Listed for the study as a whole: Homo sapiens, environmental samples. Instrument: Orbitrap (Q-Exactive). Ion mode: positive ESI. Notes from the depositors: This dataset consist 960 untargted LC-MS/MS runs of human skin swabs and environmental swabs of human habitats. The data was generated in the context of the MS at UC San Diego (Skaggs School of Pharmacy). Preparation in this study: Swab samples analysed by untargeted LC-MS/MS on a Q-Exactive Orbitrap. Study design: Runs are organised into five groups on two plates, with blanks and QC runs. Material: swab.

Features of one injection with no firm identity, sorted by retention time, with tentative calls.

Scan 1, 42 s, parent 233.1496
strong (>30%): 85.029 86.097 132.102 187.144 207.031
medium (5-30%): 75.065 81.071 84.045 86.025 86.062 87.100 94.066 99.045 99.082 101.072 130.981 132.029 133.106 135.947 142.125 146.045 146.974 148.990 151.979 169.136 173.081 181.089 188.120 188.131 188.150 189.122 199.100 205.019 206.038 215.089 215.139
-> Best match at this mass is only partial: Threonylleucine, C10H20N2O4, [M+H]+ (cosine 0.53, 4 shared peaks). No confident formula. Losses from the precursor: H2O to 215.139, CH2O2 to 187.144. Fragments with one fitting formula: 132.102 C6H14NO2+, 99.045 C5H7O2+, 86.097 C5H12N+, 85.029 C4H5O2+, 84.045 C4H6NO+, 81.071 C6H9+.

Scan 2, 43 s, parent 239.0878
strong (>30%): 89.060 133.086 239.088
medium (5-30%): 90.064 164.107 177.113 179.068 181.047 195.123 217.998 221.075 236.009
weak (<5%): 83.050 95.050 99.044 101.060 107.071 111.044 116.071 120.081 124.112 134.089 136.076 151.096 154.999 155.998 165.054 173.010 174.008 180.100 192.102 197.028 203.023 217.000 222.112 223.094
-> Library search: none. Ranked ion formulas (unconfirmed): C7H15N2O7+ (score 0.28, explains 29%). Losses from the precursor: C2H4O2 to 179.068. Fragments with one fitting formula: 133.086 C6H13O3+, 89.060 C4H9O2+.

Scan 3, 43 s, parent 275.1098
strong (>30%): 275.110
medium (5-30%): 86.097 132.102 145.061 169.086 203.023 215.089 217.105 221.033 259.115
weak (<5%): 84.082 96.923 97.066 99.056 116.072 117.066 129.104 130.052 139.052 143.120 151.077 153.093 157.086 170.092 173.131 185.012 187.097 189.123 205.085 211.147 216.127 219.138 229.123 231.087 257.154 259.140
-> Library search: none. No confident formula. Losses from the precursor: C2H4O2 to 215.089. Fragments with one fitting formula: 145.061 C5H9N2O3+, 132.102 C6H14NO2+, 117.066 C4H9N2O2+.

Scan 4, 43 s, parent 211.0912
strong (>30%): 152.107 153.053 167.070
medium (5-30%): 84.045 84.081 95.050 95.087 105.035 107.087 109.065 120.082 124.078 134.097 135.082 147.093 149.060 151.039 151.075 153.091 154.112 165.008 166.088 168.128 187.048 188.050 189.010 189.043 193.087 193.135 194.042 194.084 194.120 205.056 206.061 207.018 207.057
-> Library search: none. No confident formula. Fragments with one fitting formula: 152.107 C9H14NO+, 134.097 C9H12N+, 109.065 C7H9O+, 95.050 C6H7O+, 84.081 C5H10N+, 84.045 C4H6NO+.

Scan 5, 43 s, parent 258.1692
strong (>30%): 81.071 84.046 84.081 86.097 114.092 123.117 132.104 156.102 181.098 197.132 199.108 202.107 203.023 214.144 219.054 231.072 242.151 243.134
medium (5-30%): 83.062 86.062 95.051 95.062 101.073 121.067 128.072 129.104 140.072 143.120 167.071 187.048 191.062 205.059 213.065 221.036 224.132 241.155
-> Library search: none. Ranked ion formulas (unconfirmed): C13H24NO4+ (score 0.13, explains 45%). Losses from the precursor: C4H8 to 202.107. Fragments with one fitting formula: 156.102 C8H14NO2+, 123.117 C9H15+, 114.092 C6H12NO+, 86.097 C5H12N+, 84.081 C5H10N+.

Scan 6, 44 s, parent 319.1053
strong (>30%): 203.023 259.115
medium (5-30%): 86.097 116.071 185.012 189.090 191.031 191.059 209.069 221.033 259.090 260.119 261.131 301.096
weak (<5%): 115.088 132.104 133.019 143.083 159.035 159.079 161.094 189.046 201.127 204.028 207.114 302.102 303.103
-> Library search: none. No confident formula. Losses from the precursor: H2O to 301.096. Fragments with one fitting formula: 116.071 C5H10NO2+, 86.097 C5H12N+.

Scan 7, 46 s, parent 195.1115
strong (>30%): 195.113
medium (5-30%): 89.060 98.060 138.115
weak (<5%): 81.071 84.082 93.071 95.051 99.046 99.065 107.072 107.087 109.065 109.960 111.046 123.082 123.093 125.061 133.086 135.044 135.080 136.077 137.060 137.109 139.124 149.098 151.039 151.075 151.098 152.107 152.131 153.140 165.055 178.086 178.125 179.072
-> Possibly a dimer of the ion at 98.060. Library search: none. No confident formula. Losses from the precursor: NH3 to 178.086. Fragments with one fitting formula: 152.107 C9H14NO+, 151.098 C7H11N4+, 139.124 C8H15N2+, 137.060 C8H9O2+, 135.080 C9H11O+, 133.086 C6H13O3+, 109.065 C7H9O+, 98.060 C5H8NO+, 89.060 C4H9O2+.

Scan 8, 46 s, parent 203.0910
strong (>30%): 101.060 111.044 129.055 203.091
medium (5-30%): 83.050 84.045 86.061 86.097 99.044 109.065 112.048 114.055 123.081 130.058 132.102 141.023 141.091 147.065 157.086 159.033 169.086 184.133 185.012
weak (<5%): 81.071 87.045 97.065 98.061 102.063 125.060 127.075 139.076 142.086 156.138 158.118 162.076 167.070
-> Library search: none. No confident formula. Fragments with one fitting formula: 157.086 C8H13O3+, 141.091 C8H13O2+, 129.055 C6H9O3+, 123.081 C8H11O+, 111.044 C6H7O2+, 109.065 C7H9O+, 101.060 C5H9O2+, 99.044 C5H7O2+, 86.061 C4H8NO+, 84.045 C4H6NO+, 83.050 C5H7O+.

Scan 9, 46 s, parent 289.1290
strong (>30%): 230.081 [C13H12NO3+] 289.129 [C14H17N4O3+ (precursor)]
medium (5-30%): 86.097 [C5H12N+] 116.071 [C5H10NO2+] 123.044 [C7H7O2+] 131.082 [C5H11N2O2+] 132.102 139.039 [C7H7O3+] 159.079 [C9H9N3+•] 171.101 176.118 [C10H14N3+] 212.071 [C13H10NO2+] 231.085 245.045
weak (<5%): 81.071 111.046 113.072 114.057 115.088 128.072 129.973 133.099 135.044 [C8H7O2+] 139.114 143.120 151.979 167.109 174.000 198.090 203.023 219.137 230.049 230.060 244.113 257.111 271.124
-> Tentative composition C14H17N4O3+. A better scan would help confirm this.

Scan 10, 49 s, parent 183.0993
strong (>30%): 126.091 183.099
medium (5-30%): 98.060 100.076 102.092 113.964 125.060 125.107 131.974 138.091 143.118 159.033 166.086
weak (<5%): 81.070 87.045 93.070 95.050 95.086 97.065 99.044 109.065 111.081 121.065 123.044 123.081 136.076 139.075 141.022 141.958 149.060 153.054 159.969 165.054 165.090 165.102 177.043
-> Ion formula C6H11N6O+; adduct and structure open.

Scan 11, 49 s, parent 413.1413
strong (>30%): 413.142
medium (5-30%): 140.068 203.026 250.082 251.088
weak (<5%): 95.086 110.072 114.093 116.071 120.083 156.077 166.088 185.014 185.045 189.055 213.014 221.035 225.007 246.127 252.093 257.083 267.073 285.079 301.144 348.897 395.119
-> Likely formula C17H26O10 ([M+Na]+, ion C17H26NaO10+).

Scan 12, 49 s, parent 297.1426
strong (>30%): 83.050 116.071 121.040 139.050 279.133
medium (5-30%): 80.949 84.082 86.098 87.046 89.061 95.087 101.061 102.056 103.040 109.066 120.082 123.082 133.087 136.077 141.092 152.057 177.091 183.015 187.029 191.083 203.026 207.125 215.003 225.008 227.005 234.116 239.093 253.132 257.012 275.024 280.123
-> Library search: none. No confident formula. Losses from the precursor: H2O to 279.133. Fragments with one fitting formula: 139.050 C6H7N2O2+, 116.071 C5H10NO2+, 83.050 C5H7O+.

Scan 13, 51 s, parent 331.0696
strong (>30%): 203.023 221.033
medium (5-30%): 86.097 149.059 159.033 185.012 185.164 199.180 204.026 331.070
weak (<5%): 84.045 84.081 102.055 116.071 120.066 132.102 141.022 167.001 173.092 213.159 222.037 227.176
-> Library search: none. No confident formula. Losses from the precursor: C6H10O4 to 185.012. Fragments with one fitting formula: 86.097 C5H12N+.

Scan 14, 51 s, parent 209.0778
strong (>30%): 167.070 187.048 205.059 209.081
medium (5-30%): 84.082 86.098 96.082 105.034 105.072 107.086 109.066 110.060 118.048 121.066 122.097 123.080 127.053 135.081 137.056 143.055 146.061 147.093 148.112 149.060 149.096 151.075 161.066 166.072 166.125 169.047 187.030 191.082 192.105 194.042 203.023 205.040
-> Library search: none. No confident formula. Losses from the precursor: HNCO to 166.072. Fragments with one fitting formula: 166.072 C6H8N5O+, 123.080 C8H11O+, 107.086 C8H11+.

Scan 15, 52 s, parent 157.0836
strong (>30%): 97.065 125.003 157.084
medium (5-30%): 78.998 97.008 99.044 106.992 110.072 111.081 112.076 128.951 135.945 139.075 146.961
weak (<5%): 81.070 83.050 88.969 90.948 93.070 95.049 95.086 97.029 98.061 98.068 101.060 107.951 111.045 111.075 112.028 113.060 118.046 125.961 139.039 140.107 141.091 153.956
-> Tentative composition C6H14NaO3+. The call may need more than this one scan.
